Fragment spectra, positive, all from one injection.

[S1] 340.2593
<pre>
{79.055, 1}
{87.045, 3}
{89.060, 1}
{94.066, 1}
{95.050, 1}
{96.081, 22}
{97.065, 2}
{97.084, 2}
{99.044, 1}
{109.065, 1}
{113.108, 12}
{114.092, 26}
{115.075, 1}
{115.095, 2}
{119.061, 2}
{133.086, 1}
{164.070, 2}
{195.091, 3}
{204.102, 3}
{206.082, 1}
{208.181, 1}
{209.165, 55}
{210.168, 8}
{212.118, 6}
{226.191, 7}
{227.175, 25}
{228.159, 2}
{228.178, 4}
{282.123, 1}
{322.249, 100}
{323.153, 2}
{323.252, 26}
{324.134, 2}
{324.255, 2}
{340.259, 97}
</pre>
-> Likely O=C1CCCCCNC(=O)CCCCCNC(=O)CCCCCN1 (C18H33N3O3, [M+H]+). RT 2.0 min.
Chance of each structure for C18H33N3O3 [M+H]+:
  0.73 O=C1CCCCCNC(=O)CCCCCNC(=O)CCCCCN1
  0.27 other
Annotated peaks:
  96.081: C6H10N+
  113.108: C6H13N2+
  114.092: C6H12NO+
  209.165: C12H21N2O+ (loss of C6H13NO2)
  226.191: C12H24N3O+ (loss of C6H10O2)
  227.175: C12H23N2O2+ (loss of C6H11NO)
  322.249: C18H32N3O2+ (loss of H2O)
  340.259: C18H34N3O3+ (precursor)

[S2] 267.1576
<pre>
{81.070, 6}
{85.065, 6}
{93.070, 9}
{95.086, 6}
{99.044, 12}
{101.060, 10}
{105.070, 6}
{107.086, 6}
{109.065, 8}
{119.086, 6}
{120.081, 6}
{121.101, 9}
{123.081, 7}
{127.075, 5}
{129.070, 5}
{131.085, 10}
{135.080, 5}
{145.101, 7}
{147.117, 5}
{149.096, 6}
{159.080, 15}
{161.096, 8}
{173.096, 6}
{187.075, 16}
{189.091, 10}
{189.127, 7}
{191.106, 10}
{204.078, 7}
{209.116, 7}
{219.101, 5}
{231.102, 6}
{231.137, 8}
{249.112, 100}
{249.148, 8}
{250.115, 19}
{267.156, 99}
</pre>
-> By mass alone: 149.096 C10H13O+, 147.117 C11H15+, 145.101 C11H13+, 135.080 C9H11O+, 131.085 C10H11+, 123.081 C8H11O+, 121.101 C9H13+, 120.081 C8H10N+, 119.086 C9H11+, 109.065 C7H9O+, 107.086 C8H11+, 105.070 C8H9+, 101.060 C5H9O2+, 99.044 C5H7O2+, 95.086 C7H11+, 93.070 C7H9+, 85.065 C5H9O+, 81.070 C6H9+. No formula scored well. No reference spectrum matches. RT 2.4 min.

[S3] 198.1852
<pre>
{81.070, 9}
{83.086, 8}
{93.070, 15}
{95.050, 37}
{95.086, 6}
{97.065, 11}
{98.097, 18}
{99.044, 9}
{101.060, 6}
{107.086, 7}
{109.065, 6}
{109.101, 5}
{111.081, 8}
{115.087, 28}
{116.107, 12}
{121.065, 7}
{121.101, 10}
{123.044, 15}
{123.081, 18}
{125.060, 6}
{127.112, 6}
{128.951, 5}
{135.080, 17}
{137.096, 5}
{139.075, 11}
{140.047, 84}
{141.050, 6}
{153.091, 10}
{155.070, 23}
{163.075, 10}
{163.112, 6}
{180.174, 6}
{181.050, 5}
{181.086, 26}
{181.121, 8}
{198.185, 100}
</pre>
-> C12H24NO+; most likely C12H23NO as [M+H]+. No structure assigned. Much of the strong signal is not assigned to this ion. RT 2.0 min.

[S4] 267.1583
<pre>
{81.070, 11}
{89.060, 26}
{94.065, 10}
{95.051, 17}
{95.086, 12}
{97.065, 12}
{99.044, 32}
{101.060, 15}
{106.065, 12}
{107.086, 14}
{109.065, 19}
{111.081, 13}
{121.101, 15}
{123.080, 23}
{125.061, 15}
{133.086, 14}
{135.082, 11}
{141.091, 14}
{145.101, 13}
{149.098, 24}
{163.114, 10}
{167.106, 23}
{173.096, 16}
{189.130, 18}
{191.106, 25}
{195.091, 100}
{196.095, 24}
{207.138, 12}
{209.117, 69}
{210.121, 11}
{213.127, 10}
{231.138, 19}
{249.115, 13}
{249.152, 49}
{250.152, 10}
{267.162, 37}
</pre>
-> The ion is C15H23O4+. This scan alone may not settle the call. RT 2.0 min.
Annotated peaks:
  81.070: C6H9+ (loss of C9H14O4)
  95.086: C7H11+ (loss of C8H12O4)
  97.065: C6H9O+ (loss of C9H14O3)
  99.044: C5H7O2+ (loss of C10H16O2)
  101.060: C5H9O2+ (loss of C10H14O2)
  107.086: C8H11+ (loss of C7H12O4)
  109.065: C7H9O+ (loss of C8H14O3)
  111.081: C7H11O+ (loss of C8H12O3)
  121.101: C9H13+ (loss of C6H10O4)
  123.080: C8H11O+ (loss of C7H12O3)
  141.091: C8H13O2+ (loss of C7H10O2)
  145.101: C11H13+ (loss of C4H10O4)
  167.106: C10H15O2+ (loss of C5H8O2)
  173.096: C12H13O+ (loss of C3H10O3)
  191.106: C12H15O2+ (loss of C3H8O2)
  207.138: C13H19O2+ (loss of C2H4O2)
  209.117: C12H17O3+ (loss of C3H6O)
  213.127: C15H17O+ (loss of 3 H2O)
  231.138: C15H19O2+ (loss of 2 H2O)
  267.162: C15H23O4+ (precursor)

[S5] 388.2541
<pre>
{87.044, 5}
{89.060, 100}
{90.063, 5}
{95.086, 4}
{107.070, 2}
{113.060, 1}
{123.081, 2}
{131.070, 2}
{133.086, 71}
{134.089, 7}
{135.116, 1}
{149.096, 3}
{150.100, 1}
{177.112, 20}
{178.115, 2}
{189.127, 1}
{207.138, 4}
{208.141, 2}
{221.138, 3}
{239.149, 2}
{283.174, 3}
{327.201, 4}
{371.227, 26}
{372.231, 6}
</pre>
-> Likely Octaethylene glycol, OCCOCCOCCOCCOCCOCCOCCOCCO (C16H34O9, [M+NH4]+). Class: Organooxygen compounds. RT 2.0 min.
Chance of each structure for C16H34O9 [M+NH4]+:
  0.89 Octaethylene glycol, OCCOCCOCCOCCOCCOCCOCCOCCO
  0.11 other
Annotated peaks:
  87.044: C4H7O2+
  89.060: C4H9O2+ from *CCOCCO
  95.086: C7H11+
  133.086: C6H13O3+ from *CCOCCOCCO
  177.112: C8H17O4+ from *CCOCCOCCOCCO
  371.227: C16H35O9+ (loss of NH3)

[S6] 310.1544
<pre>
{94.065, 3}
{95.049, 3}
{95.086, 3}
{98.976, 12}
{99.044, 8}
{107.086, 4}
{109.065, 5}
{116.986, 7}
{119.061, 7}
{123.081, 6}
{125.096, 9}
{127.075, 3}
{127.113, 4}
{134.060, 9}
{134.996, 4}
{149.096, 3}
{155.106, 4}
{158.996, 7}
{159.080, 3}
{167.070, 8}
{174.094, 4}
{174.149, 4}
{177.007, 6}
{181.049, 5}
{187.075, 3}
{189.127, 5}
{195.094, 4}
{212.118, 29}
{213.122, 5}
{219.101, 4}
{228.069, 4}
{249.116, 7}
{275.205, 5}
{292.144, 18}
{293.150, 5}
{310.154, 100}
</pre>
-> Ion formula probably C18H20N3O2+. RT 2.3 min.
Annotated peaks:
  94.065: C6H8N+
  95.049: C6H7O+
  95.086: C7H11+
  99.044: C5H7O2+
  107.086: C8H11+
  109.065: C7H9O+
  119.061: C7H7N2+ (loss of C11H13NO2)
  123.081: C8H11O+ (loss of C10H9N3O)
  125.096: C8H13O+ (loss of C10H7N3O)
  127.075: C7H11O2+ (loss of C11H9N3)
  134.060: C8H8NO+ (loss of C10H12N2O)
  149.096: C10H13O+ (loss of C8H7N3O)
  155.106: C9H15O2+ (loss of C9H5N3)
  159.080: C11H11O+ (loss of C7H9N3O)
  187.075: C12H11O2+ (loss of C6H9N3)
  189.127: C13H17O+ (loss of C5H3N3O)
  212.118: C13H14N3+ (loss of C5H6O2)
  219.101: C11H13N3O2+•
  249.116: C17H15NO+•
  292.144: C18H18N3O+ (loss of H2O)
  310.154: C18H20N3O2+ (precursor)

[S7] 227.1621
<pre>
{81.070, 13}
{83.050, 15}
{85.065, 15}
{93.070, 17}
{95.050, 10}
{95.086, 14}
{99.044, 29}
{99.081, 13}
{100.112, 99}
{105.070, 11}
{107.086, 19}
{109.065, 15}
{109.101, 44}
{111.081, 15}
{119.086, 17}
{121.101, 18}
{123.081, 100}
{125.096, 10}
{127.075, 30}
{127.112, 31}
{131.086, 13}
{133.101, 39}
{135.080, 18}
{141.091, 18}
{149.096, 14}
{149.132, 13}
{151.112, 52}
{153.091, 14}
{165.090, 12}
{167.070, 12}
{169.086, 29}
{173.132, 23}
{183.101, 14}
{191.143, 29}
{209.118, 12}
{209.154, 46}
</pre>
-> By mass alone: 151.112 C10H15O+, 149.132 C11H17+, 141.091 C8H13O2+. No formula scored well. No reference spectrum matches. RT 2.3 min.

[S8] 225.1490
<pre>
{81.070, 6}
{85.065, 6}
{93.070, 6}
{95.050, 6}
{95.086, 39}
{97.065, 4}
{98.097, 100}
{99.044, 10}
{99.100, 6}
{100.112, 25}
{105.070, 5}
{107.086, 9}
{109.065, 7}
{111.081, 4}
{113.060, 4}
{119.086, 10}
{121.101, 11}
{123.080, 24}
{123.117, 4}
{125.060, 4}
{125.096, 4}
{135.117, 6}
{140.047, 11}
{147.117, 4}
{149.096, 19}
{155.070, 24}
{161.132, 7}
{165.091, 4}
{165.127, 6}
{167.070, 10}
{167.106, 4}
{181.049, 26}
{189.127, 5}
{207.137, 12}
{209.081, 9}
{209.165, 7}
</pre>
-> C13H21O3+; most likely C13H20O3 as [M+H]+. No structure assigned. RT 2.0 min.
Annotated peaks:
  81.070: C6H9+ (loss of C7H12O3)
  85.065: C5H9O+ (loss of C8H12O2)
  93.070: C7H9+ (loss of C6H12O3)
  95.050: C6H7O+ (loss of C7H14O2)
  95.086: C7H11+ (loss of C6H10O3)
  99.044: C5H7O2+ (loss of C8H14O)
  105.070: C8H9+ (loss of C5H12O3)
  107.086: C8H11+ (loss of C5H10O3)
  109.065: C7H9O+ (loss of C6H12O2)
  111.081: C7H11O+ (loss of C6H10O2)
  113.060: C6H9O2+ (loss of C7H12O)
  119.086: C9H11+ (loss of C4H10O3)
  121.101: C9H13+ (loss of C4H8O3)
  123.080: C8H11O+ (loss of C5H10O2)
  123.117: C9H15+ (loss of C4H6O3)
  135.117: C10H15+ (loss of C3H6O3)
  140.047: C7H8O3+•
  147.117: C11H15+ (loss of C2H6O3)
  149.096: C10H13O+ (loss of C3H8O2)
  155.070: C8H11O3+ (loss of C5H10)
  161.132: C12H17+ (loss of CH2O2 + H2O)
  165.127: C11H17O+ (loss of C2H4O2)
  167.070: C9H11O3+ (loss of C4H10)
  189.127: C13H17O+ (loss of 2 H2O)
  207.137: C13H19O2+ (loss of H2O)

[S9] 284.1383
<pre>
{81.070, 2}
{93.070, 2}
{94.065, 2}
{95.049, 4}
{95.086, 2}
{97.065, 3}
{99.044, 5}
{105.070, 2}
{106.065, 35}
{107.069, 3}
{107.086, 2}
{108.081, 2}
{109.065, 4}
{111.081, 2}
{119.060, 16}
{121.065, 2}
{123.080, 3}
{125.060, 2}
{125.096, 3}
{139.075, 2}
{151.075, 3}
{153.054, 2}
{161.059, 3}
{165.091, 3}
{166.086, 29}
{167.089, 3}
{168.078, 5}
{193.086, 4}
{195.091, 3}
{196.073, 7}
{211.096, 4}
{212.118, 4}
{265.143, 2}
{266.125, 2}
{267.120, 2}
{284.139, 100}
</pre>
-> Formula candidates: C16H18N3O2+ (78% of fragment height). Top candidate: [M+H]+ of C16H17N3O2. Assuming C16H18N3O2+: fragments: 212.118 C13H14N3+, 195.091 C13H11N2+, 166.086 C9H12NO2+, 165.091 C10H13O2+, 161.059 C10H9O2+, 151.075 C9H11O2+, 139.075 C8H11O2+, 125.096 C8H13O+, 125.060 C7H9O2+, 123.080 C8H11O+, 119.060 C7H7N2+, 111.081 C7H11O+, 109.065 C7H9O+, 108.081 C7H10N+, 107.086 C8H11+, 106.065 C7H8N+, 105.070 C8H9+, 99.044 C5H7O2+, 97.065 C6H9O+, 95.086 C7H11+, 95.049 C6H7O+, 94.065 C6H8N+, 93.070 C7H9+, 81.070 C6H9+. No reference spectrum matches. RT 2.3 min.

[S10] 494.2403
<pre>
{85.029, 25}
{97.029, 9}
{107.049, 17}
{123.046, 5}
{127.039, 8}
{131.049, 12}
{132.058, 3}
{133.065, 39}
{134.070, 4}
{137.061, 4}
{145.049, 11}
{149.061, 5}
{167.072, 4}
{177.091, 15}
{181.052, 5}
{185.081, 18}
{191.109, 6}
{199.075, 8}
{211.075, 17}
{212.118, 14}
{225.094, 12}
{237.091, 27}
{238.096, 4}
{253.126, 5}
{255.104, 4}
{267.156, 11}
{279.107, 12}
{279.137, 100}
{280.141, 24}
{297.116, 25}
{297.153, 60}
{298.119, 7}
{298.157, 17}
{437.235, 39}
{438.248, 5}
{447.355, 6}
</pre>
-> C25H36NO9+; most likely C25H32O9 as [M+NH4]+. No structure assigned. RT 2.3 min.
Annotated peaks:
  85.029: C4H5O2+
  97.029: C5H5O2+
  107.049: C7H7O+
  127.039: C6H7O3+
  131.049: C9H7O+
  133.065: C9H9O+
  145.049: C6H9O4+
  177.091: C11H13O2+
  185.081: C9H13O4+
  199.075: C13H11O2+
  211.075: C14H11O2+
  237.091: C16H13O2+
  279.107: C11H19O8+
  297.153: C12H25O8+ (loss of C13H11NO)
  438.248: C23H36NO7+ (loss of C2O2)

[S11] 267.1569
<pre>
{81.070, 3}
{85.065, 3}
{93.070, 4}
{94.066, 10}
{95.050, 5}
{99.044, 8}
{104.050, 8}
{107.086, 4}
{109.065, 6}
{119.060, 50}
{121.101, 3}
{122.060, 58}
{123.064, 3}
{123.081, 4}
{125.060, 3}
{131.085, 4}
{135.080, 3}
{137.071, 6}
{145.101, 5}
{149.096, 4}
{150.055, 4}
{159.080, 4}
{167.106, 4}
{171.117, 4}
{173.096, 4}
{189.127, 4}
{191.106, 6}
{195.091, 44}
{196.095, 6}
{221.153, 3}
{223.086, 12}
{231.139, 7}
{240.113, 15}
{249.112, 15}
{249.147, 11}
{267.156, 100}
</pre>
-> Ion formula probably C13H24NaO4+. This ion alone may not settle the call. Much of the strong signal is not assigned to this ion. RT 2.3 min.

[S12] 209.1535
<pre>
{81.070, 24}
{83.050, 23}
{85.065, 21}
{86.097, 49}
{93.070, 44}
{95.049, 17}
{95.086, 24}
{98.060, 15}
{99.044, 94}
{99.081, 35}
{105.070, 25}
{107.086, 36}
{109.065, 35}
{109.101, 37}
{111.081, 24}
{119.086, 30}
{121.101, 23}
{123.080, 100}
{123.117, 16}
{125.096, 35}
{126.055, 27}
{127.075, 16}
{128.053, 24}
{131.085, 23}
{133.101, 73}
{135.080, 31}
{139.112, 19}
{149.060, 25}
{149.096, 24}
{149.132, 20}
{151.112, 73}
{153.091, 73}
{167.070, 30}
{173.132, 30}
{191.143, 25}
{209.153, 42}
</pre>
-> Losses from the precursor: H2O to 191.143, 2 H2O to 173.132, C4H8 to 153.091, C2H4O2 to 149.132. By mass alone: 151.112 C10H15O+, 149.132 C11H17+, 149.096 C10H13O+, 139.112 C9H15O+, 135.080 C9H11O+, 133.101 C10H13+, 127.075 C7H11O2+, 125.096 C8H13O+, 123.117 C9H15+, 123.080 C8H11O+, 121.101 C9H13+, 119.086 C9H11+, 111.081 C7H11O+, 109.101 C8H13+, 109.065 C7H9O+, 107.086 C8H11+, 105.070 C8H9+, 99.081 C6H11O+, 99.044 C5H7O2+, 95.086 C7H11+, 95.049 C6H7O+, 93.070 C7H9+, 86.097 C5H12N+, 85.065 C5H9O+, 83.050 C5H7O+, 81.070 C6H9+. Possible markers: 86.097 (leucine or isoleucine immonium). No formula scored well. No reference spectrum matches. RT 2.3 min.

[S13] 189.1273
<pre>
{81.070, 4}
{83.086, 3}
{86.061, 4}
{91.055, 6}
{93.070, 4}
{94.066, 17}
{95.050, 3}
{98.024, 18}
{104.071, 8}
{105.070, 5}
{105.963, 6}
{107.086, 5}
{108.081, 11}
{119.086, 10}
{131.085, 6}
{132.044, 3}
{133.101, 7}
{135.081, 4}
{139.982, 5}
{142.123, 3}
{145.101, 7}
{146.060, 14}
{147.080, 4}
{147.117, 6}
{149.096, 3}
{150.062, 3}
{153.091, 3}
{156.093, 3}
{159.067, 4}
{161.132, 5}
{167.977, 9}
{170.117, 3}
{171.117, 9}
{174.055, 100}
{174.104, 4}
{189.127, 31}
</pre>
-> Ion formula probably C13H17O+. Much of the strong signal is not assigned to this ion. RT 2.0 min.

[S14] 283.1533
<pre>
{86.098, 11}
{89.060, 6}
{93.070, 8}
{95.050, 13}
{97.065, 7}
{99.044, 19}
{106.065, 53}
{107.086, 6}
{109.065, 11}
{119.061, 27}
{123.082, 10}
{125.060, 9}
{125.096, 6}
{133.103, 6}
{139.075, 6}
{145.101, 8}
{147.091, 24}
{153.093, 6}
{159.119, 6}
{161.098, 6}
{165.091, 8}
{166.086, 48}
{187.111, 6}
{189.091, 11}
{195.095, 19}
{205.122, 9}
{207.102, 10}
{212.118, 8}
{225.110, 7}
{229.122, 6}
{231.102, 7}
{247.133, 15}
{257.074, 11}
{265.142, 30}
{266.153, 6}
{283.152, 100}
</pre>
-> Losses from the precursor: H2O to 265.142, 2 H2O to 247.133, 3 H2O to 229.122. By mass alone: 147.091 C9H11N2+, 145.101 C11H13+, 125.096 C8H13O+, 125.060 C7H9O2+, 119.061 C7H7N2+, 109.065 C7H9O+, 107.086 C8H11+, 106.065 C7H8N+, 99.044 C5H7O2+, 97.065 C6H9O+, 95.050 C6H7O+, 93.070 C7H9+, 89.060 C4H9O2+. No formula scored well. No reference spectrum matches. RT 2.2 min.

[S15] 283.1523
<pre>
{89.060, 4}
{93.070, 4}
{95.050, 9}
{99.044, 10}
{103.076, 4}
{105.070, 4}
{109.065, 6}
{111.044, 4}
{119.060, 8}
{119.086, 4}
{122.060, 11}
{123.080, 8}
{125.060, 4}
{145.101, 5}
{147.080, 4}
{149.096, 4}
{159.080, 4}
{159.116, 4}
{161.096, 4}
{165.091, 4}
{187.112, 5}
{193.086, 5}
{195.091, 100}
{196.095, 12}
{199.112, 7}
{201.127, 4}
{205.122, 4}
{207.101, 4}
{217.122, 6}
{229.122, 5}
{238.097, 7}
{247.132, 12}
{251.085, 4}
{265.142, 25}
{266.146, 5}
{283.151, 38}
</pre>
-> Ion formula probably C15H23O5+. This ion alone may not settle the call. Much of the strong signal is not assigned to this ion. RT 2.1 min.

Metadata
Study organism: Bike
Acquired on: Q Exactive
Preparation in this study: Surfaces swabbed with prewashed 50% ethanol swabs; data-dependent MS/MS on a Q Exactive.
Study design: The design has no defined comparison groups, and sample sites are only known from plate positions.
Setting: bike and helmet surfaces
Material: swab of bike, helmet or lock surface
Extract: 50% ethanol swab
Dataset: Wide MS Course Human Habitat Group 1
